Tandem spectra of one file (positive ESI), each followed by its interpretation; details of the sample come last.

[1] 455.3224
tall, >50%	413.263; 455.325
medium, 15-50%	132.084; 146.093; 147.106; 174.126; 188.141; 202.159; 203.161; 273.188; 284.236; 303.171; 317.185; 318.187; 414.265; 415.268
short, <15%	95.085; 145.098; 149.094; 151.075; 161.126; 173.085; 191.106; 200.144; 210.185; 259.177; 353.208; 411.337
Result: Small ions: 95.085 C7H11+. Formula: undetermined. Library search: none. RT = 5.9 min

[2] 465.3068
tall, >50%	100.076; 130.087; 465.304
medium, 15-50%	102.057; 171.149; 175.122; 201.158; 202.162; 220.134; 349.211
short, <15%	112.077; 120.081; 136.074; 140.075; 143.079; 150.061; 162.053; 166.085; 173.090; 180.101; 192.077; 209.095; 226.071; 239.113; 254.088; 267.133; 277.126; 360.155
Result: Small ions: 120.081 C8H10N+, 100.076 C5H10NO+. Formula: undetermined. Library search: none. RT = 3.0 min

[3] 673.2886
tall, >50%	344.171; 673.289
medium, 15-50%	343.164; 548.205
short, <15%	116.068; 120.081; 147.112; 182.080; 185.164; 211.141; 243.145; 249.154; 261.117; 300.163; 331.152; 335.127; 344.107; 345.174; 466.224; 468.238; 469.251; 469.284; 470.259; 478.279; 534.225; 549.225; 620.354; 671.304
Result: Small ions: 147.112 C6H15N2O2+, 120.081 C8H10N+. Formula: undetermined. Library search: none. RT = 4.0 min

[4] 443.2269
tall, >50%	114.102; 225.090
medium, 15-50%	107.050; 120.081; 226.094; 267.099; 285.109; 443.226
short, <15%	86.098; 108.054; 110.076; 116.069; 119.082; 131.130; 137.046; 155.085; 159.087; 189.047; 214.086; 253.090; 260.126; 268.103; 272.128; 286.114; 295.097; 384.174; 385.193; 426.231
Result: Likely formula C23H30N4O5 ([M+H]+, ion C23H31N4O5+). Estimated probability 0.85. RT = 3.9 min.
Peaks:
- 107.050: C7H7O+
- 114.102: C5H12N3+
- 119.082: C4H11N2O2+
- 120.081: C8H10N+
- 131.130: C5H15N4+
- 137.046: C5H5N4O+
- 155.085: C12H11+
- 159.087: C5H11N4O2+
- 214.086: C13H12NO2+
- 225.090: C15H13O2+
- 267.099: C15H13N3O2+•
- 272.128: C16H18NO3+ (C7H13N3O2 lost)
- 285.109: C15H15N3O3+•
- 295.097: C18H15O4+ (C5H16N4O lost)
- 443.226: precursor

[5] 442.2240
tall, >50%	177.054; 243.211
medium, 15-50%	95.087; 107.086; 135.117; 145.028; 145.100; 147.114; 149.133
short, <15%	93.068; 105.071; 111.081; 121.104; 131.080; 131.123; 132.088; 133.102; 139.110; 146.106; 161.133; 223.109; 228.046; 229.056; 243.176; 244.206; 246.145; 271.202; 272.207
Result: Small ions: 161.133 C12H17+, 149.133 C11H17+, 145.100 C11H13+, 135.117 C10H15+, 107.086 C8H11+. Formula: undetermined. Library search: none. RT = 4.6 min

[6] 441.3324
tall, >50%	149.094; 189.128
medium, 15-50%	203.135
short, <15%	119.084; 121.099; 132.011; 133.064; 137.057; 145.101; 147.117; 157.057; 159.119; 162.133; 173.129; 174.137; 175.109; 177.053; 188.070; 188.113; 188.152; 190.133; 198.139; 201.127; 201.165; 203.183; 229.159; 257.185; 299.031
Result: Tentative composition C27H46NaO3+. Likely class: Steroids and steroid derivatives. Estimated probability 0.66. RT = 5.5 min.
Chance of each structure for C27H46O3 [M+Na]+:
- 7alpha,25-dihydroxycholesterol, CC(CCCC(C)(C)O)C1CCC2C3C(O)C=C4CC(O)CCC4(C)C3CCC12C 15%
- 7alpha,12alpha-dihydroxy-5beta-cholestan-3-one, CC(C)CCCC(C)C1CCC2C3C(O)CC4CC(=O)CCC4(C)C3CC(O)C12C 3%
- none of these 82%
Peaks:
- 133.064: C9H9O+
- 137.057: C6H10NaO2+
- 145.101: C11H13+
- 147.117: C11H15+
- 149.094: C8H14NaO+
- 175.109: C10H16NaO+
- 177.053: C8H10NaO3+
- 201.127: C14H17O+
- 201.165: C15H21+
- 229.159: C16H21O+

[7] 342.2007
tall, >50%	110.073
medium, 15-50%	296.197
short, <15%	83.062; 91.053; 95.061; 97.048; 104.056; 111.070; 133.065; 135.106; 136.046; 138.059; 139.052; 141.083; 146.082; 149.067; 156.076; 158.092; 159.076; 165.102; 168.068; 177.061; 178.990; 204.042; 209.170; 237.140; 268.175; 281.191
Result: Small ions: 159.076 C6H11N2O3+, 158.092 C6H12N3O2+, 156.076 C6H10N3O2+, 95.061 C5H7N2+, 91.053 C7H7+. Tentative formulas, best first: C16H28N3O5+ 0.19. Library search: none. RT = 2.5 min

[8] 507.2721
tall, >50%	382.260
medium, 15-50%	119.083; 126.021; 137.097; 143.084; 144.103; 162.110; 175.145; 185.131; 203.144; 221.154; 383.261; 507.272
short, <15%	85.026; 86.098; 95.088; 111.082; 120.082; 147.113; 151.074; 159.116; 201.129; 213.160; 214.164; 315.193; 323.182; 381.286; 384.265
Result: Small ions: 159.116 C12H15+. Formula: undetermined. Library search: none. RT = 4.2 min

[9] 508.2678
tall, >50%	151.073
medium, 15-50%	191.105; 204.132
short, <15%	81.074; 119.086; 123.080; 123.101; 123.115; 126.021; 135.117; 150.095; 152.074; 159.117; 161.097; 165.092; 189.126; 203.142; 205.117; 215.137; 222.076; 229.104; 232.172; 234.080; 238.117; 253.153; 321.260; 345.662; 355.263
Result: Small ions: 165.092 C10H13O2+, 159.117 C12H15+, 135.117 C10H15+, 119.086 C9H11+. Formula: undetermined. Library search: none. RT = 5.8 min

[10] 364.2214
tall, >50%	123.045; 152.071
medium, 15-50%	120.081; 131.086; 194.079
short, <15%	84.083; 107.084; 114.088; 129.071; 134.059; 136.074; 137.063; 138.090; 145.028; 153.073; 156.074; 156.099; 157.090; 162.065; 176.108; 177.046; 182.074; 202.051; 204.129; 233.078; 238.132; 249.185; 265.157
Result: Small ions: 131.086 C10H11+, 120.081 C8H10N+. Often a marker: 120.081 (phenylalanine immonium); isomers are possible. Formula: undetermined. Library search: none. RT = 3.5 min

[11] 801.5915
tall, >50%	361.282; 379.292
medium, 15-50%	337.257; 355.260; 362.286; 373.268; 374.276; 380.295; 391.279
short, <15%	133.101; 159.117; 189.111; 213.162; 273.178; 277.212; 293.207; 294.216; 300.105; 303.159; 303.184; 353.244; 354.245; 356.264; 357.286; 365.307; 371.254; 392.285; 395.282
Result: Small ions: 159.117 C12H15+, 133.101 C10H13+. Formula: undetermined. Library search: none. RT = 5.3 min

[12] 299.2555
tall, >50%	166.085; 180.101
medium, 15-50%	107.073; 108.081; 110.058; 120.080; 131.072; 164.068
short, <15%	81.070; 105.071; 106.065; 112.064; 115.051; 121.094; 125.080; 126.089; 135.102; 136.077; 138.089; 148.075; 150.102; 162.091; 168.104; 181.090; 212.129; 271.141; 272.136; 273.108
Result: Small ions: 135.102 C6H15O3+, 81.070 C6H9+. Formula: undetermined. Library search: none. RT = 5.6 min

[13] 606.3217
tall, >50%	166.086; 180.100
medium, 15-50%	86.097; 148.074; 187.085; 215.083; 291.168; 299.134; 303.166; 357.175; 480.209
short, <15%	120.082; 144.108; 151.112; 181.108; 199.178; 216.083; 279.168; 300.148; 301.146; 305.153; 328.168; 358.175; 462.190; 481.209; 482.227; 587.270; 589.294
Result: Small ions: 151.112 C10H15O+, 86.097 C5H12N+. Often a marker: 86.097 (leucine or isoleucine immonium); isomers are possible. Formula: undetermined. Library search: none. RT = 4.9 min

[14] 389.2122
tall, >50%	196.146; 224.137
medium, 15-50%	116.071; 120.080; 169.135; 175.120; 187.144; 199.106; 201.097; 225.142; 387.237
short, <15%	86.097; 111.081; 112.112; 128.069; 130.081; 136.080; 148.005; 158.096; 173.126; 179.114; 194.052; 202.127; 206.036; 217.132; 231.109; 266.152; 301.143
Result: Small ions: 158.096 C11H12N+, 120.080 C8H10N+, 116.071 C5H10NO2+, 112.112 C7H14N+, 111.081 C7H11O+, 86.097 C5H12N+. Often a marker: 120.080 (phenylalanine immonium); isomers are possible. Formula: undetermined. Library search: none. RT = 3.7 min

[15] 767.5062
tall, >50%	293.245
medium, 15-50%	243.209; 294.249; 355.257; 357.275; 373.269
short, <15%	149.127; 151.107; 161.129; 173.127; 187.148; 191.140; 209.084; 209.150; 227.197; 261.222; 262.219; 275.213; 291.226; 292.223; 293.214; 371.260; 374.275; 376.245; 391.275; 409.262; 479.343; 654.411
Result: Small ions: 151.107 C5H15N2O3+, 149.127 C6H17N2O2+. Formula: undetermined. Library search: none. RT = 5.7 min

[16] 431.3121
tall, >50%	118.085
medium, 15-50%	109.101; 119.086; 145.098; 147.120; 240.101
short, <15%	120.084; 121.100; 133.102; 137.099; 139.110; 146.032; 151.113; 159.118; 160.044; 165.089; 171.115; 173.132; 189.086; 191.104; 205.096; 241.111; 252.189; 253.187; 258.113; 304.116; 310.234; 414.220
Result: Small ions: 173.132 C13H17+, 151.113 C10H15O+, 121.100 C9H13+, 118.085 C5H12NO2+, 109.101 C8H13+. Formula: undetermined. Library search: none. RT = 4.7 min

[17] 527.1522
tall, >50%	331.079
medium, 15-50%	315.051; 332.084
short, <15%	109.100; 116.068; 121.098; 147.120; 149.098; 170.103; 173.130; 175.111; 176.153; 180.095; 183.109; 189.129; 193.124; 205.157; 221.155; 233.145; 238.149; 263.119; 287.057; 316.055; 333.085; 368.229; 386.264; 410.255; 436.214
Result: Tentative composition C25H28NaO11+. Estimated probability 0.85. RT = 5.0 min.
Peaks:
- 315.051: C16H11O7+

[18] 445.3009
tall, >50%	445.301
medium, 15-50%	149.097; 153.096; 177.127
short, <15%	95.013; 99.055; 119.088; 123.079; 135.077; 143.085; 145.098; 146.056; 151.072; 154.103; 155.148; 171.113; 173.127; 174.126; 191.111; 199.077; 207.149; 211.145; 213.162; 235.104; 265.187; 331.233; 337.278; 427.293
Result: Small ions: 143.085 C11H11+, 99.055 C4H7N2O+, 95.013 C5H3O2+. Formula: undetermined. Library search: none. RT = 6.1 min

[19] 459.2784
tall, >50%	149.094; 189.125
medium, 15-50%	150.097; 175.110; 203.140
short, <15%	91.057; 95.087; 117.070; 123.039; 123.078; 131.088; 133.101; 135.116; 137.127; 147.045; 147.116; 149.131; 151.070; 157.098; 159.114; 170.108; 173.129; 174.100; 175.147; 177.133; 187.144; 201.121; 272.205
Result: Small ions: 147.116 C11H15+, 135.116 C10H15+, 133.101 C10H13+, 117.070 C9H9+. Formula: undetermined. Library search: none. RT = 5.5 min

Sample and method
Organism: Mus musculus
Instrument: maXis
Preparation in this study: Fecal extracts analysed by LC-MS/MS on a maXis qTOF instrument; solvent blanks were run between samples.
Sample metadata: treatment: antibiotics (ampicillin, vancomycin, neomycin, metronidazole) and bile acid gavage; method: maXis qTOF, LC-MS/MS; time: before antibiotics; material: feces
Study: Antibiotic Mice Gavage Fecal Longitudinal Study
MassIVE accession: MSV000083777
